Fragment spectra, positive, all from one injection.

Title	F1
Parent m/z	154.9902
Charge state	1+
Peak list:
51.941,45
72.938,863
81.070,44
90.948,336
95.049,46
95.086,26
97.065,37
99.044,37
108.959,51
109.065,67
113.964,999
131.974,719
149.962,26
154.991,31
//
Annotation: Reads as inorganic or metal-containing ion. Estimated probability 0.80. Retention time: 142 s.

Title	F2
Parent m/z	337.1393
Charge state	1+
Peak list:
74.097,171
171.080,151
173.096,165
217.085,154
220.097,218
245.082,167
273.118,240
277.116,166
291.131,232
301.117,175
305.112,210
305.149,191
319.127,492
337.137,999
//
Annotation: By mass alone: 74.097 C4H12N+. Retention time: 139 s.

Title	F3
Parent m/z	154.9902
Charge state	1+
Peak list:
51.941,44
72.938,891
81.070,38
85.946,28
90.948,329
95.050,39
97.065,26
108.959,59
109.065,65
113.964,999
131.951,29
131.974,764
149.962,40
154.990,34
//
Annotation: Reads as inorganic or metal-containing ion. Estimated probability 0.80. Retention time: 128 s.

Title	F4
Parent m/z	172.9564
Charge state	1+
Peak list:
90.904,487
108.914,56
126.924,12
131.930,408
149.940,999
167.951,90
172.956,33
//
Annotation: Reads as inorganic or metal-containing ion. Estimated probability 0.80. Retention time: 137 s.

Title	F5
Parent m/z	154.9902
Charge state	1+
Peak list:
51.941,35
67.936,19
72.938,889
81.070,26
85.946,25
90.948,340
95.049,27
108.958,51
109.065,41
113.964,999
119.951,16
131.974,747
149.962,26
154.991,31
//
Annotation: Reads as inorganic or metal-containing ion. Estimated probability 0.80. Retention time: 147 s.

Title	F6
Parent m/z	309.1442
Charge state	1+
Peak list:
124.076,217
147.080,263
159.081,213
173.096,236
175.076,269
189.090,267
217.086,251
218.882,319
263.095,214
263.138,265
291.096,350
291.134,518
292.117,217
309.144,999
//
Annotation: Ion formula probably C15H21N2O5+. Estimated probability 0.59. Retention time: 151 s.
Annotated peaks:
309.144 C15H21N2O5+ (precursor)
217.086 C13H13O3+ (C2H8N2O2 lost)
175.076 C11H11O2+ (C4H10N2O3 lost)
173.096 C12H13O+ (C3H8N2O4 lost)
159.081 C11H11O+ (C4H10N2O4 lost)
147.080 C10H11O+ (C5H10N2O4 lost)
124.076 C7H10NO+ (C8H11NO4 lost)

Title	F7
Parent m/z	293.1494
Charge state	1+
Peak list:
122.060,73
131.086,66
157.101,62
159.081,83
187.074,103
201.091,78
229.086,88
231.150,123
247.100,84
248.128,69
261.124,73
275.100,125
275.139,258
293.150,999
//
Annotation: Ion formula probably C15H21N2O4+. Estimated probability 0.79. Retention time: 144 s.
Annotated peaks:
293.150 C15H21N2O4+ (precursor)
275.139 C15H19N2O3+ (H2O lost)
261.124 C14H17N2O3+ (CH4O lost)
231.150 C14H19N2O+ (CH2O3 lost)
229.086 C14H13O3+ (CH8N2O lost)
201.091 C13H13O2+ (C2H8N2O2 lost)
159.081 C11H11O+ (C4H10N2O3 lost)
157.101 C12H13+ (C3H8N2O4 lost)
131.086 C10H11+ (C5H10N2O4 lost)
122.060 C7H8NO+ (C8H13NO3 lost)

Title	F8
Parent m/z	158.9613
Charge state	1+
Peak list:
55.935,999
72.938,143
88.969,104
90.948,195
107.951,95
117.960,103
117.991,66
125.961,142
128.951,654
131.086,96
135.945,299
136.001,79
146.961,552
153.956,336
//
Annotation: Reads as inorganic or metal-containing ion. Estimated probability 0.80. Retention time: 138 s.

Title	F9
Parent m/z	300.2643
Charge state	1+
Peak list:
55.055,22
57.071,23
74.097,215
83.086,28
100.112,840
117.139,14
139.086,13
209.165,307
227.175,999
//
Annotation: Tentative formulas, best first: C16H34N3O2+ (score 0.76, explains 73%). The first would be C16H33N3O2 as [M+H]+. Assuming C16H34N3O2+: assigned ions: 227.175 C12H23N2O2+, 100.112 C6H14N+, 74.097 C4H12N+. Retention time: 133 s.

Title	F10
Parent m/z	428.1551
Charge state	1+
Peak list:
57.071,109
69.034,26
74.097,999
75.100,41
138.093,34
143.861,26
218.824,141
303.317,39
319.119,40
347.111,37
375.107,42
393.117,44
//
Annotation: Ion formula probably C19H26NO10+. This ion alone may not settle the call. Estimated probability 0.81. Retention time: 155 s.
Annotated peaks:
319.119 C17H19O6+ (C2H7NO4 lost)
57.071 C4H9+

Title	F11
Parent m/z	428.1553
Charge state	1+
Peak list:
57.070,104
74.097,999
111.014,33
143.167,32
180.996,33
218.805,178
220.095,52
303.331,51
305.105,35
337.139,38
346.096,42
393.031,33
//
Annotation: By mass alone: 74.097 C4H12N+, 57.070 C4H9+. Retention time: 140 s.

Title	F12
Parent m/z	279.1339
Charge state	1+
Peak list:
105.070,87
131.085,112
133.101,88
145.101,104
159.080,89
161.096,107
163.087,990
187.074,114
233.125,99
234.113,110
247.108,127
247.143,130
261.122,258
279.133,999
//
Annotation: Ion formula probably C14H19N2O4+. Estimated probability 0.76. Retention time: 138 s.
Annotated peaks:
279.133 C14H19N2O4+ (precursor)
247.108 C13H15N2O3+ (CH4O lost)
234.113 C13H16NO3+ (CH3NO lost)
163.087 C9H11N2O+ (C5H8O3 lost)
161.096 C11H13O+ (C3H6N2O3 lost)
159.080 C11H11O+ (C3H8N2O3 lost)
145.101 C11H13+ (C3H6N2O4 lost)
133.101 C10H13+ (C4H6N2O4 lost)
131.085 C10H11+ (C4H8N2O4 lost)
105.070 C8H9+ (C6H10N2O4 lost)

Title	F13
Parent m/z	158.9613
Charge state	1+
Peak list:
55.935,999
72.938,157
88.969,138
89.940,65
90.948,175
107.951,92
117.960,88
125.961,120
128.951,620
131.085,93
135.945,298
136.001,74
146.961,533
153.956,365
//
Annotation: Reads as inorganic or metal-containing ion. Estimated probability 0.80. Retention time: 150 s.

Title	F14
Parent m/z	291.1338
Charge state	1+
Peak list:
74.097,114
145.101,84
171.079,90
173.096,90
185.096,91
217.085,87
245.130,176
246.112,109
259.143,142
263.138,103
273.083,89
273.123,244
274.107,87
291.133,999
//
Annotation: Precursor loses NH3 to 274.107, CH3NO to 246.112, CH2O2 to 245.130. By mass alone: 145.101 C11H13+, 74.097 C4H12N+. Retention time: 151 s.

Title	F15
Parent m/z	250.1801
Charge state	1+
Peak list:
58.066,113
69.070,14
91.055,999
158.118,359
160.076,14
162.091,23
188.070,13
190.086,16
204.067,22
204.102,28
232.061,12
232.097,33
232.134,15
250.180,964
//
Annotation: Ion C15H24NO2+, likely [M]+ of C15H24NO2; structure open. Estimated probability 0.89. Retention time: 140 s.
Structure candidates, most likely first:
0.21 C[N+](C)(CCCCCC(=O)O)Cc1ccccc1 as [M]+ (in silico)
0.03 8-(benzylamino)octanoic acid, O=C(O)CCCCCCCNCc1ccccc1 as [M+H]+
0.76 not listed
Annotated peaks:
250.180 C15H24NO2+ (precursor)
158.118 C8H16NO2+ (C7H8 lost)
91.055 C7H7+ (C8H17NO2 lost)
58.066 C3H8N+ (C12H16O2 lost)

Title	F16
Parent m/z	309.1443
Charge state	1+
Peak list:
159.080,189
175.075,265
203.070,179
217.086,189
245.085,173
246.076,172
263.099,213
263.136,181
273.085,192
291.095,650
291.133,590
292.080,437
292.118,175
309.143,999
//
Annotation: Precursor loses NH3 to 292.118. Retention time: 145 s.

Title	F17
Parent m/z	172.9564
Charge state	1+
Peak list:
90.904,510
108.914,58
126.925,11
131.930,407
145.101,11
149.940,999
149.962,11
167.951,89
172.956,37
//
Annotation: Reads as inorganic or metal-containing ion. Estimated probability 0.80. Retention time: 148 s.

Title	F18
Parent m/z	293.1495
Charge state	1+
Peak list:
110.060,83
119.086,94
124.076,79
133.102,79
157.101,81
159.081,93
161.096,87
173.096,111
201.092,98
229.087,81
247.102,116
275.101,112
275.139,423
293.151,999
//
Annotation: Ion C15H21N2O4+, likely [M+H]+ of C15H20N2O4; structure open. Estimated probability 0.81. Retention time: 138 s.
Annotated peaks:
293.151 C15H21N2O4+ (precursor)
275.139 C15H19N2O3+ (H2O lost)
229.087 C14H13O3+ (CH8N2O lost)
201.092 C13H13O2+ (C2H8N2O2 lost)
173.096 C12H13O+ (C3H8N2O3 lost)
161.096 C11H13O+ (C4H8N2O3 lost)
159.081 C11H11O+ (C4H10N2O3 lost)
157.101 C12H13+ (C3H8N2O4 lost)
133.102 C10H13+ (C5H8N2O4 lost)
124.076 C7H10NO+ (C8H11NO3 lost)
119.086 C9H11+ (C6H10N2O4 lost)
110.060 C6H8NO+ (C9H13NO3 lost)

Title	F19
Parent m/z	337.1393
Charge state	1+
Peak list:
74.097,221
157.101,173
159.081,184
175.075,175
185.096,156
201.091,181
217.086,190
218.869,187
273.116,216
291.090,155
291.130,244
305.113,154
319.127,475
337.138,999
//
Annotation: Precursor loses CH4O to 305.113. By mass alone: 159.081 C11H11O+, 74.097 C4H12N+. Retention time: 145 s.

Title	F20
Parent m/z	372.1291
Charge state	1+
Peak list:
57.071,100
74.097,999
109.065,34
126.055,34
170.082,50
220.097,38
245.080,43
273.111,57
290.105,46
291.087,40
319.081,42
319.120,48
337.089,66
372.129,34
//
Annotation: Composition C16H22NO9+; not identified further. A better scan would help confirm this. Estimated probability 0.93. Retention time: 146 s.
Annotated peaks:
372.129 C16H22NO9+ (precursor)
291.087 C15H15O6+ (CH7NO3 lost)
170.082 C8H12NO3+
74.097 C4H12N+
57.071 C4H9+

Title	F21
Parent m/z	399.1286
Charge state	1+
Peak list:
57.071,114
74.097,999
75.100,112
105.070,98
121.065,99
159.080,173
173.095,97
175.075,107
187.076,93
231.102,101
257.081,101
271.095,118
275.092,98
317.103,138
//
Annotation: Composition C18H23O10+; not identified further. A better scan would help confirm this. Some main peaks are unassigned, so the spectrum may be mixed. Retention time: 149 s.

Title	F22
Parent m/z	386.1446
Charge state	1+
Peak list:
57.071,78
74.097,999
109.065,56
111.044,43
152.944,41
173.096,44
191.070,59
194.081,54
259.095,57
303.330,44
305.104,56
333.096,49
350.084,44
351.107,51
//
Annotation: Ion formula probably C17H24NO9+. This ion alone may not settle the call. Estimated probability 0.83. Retention time: 130 s.
Annotated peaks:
305.104 C16H17O6+ (CH7NO3 lost)
194.081 C10H12NO3+ (C7H12O6 lost)
191.070 C11H11O3+ (C6H13NO6 lost)
173.096 C12H13O+
111.044 C6H7O2+
109.065 C7H9O+
74.097 C4H12N+
57.071 C4H9+

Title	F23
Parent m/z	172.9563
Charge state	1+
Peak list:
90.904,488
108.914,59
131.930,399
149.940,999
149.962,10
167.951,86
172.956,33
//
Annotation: Reads as inorganic or metal-containing ion. Estimated probability 0.80. Retention time: 143 s.

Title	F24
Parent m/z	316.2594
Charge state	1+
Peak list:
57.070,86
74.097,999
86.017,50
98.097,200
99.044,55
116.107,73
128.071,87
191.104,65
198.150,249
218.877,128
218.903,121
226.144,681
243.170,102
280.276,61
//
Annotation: Ion formula probably C16H34N3O3+. This ion alone may not settle the call. Estimated probability 0.55. Retention time: 144 s.
Annotated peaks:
198.150 C11H20NO2+ (C5H14N2O lost)
128.071 C6H10NO2+ (C10H24N2O lost)
116.107 C6H14NO+
99.044 C5H7O2+
98.097 C6H12N+
74.097 C4H12N+
57.070 C4H9+

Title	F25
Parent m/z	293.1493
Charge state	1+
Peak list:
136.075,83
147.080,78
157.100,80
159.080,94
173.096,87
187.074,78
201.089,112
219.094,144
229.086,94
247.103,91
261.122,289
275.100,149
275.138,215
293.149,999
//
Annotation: Composition C15H21N2O4+; not identified further. A better scan would help confirm this. Retention time: 150 s.

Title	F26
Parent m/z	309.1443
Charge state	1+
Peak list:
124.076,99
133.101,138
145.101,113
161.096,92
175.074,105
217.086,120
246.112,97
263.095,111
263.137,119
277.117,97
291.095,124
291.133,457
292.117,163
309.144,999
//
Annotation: Composition C15H21N2O5+; not identified further. A better scan would help confirm this. Estimated probability 0.93. Retention time: 132 s.
Annotated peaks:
309.144 C15H21N2O5+ (precursor)
217.086 C13H13O3+ (C2H8N2O2 lost)
161.096 C11H13O+ (C4H8N2O4 lost)
145.101 C11H13+ (C4H8N2O5 lost)
133.101 C10H13+ (C5H8N2O5 lost)
124.076 C7H10NO+ (C8H11NO4 lost)

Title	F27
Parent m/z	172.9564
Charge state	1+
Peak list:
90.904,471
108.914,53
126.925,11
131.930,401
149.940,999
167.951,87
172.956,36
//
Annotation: Reads as inorganic or metal-containing ion. Estimated probability 0.80. Retention time: 154 s.

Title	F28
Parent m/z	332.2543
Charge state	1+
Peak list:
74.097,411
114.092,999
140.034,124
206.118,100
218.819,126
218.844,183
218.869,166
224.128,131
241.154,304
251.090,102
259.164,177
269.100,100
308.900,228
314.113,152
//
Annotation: Ion formula probably C16H34N3O4+. This ion alone may not settle the call. Retention time: 133 s.

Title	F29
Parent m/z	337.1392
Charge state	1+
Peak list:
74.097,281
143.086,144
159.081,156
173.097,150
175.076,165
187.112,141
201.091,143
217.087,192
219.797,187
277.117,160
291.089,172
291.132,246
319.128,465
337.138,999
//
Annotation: Ion formula probably C16H21N2O6+. Estimated probability 0.79. Retention time: 128 s.
Annotated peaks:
337.138 C16H21N2O6+ (precursor)
217.087 C13H13O3+ (C3H8N2O3 lost)
201.091 C13H13O2+ (C3H8N2O4 lost)
187.112 C13H15O+ (C3H6N2O5 lost)
175.076 C11H11O2+ (C5H10N2O4 lost)
173.097 C12H13O+ (C4H8N2O5 lost)
159.081 C11H11O+ (C5H10N2O5 lost)
143.086 C11H11+ (C5H10N2O6 lost)
74.097 C4H12N+

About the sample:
Source given for the study: environmental samples
MS platform: Q Exactive
This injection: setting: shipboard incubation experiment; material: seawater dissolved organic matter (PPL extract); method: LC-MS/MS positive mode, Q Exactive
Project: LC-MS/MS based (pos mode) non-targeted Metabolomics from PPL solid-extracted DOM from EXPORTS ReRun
